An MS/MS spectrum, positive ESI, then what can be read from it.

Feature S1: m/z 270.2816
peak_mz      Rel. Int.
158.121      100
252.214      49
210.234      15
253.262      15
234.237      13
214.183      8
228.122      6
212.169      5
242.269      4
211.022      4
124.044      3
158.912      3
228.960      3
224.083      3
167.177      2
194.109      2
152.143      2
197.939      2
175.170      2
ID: Tentative composition C17H36NO+. Much of the strong signal is not assigned to this ion. Retention time: 76.6 min.

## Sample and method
Sample origin: Mus musculus
Mass spectrometer: LTQ Orbitrap Velos
Preparation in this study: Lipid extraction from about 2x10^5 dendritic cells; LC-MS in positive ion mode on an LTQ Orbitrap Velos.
Time: 0 h
Treatment: untreated
Material: dendritic cells
Method: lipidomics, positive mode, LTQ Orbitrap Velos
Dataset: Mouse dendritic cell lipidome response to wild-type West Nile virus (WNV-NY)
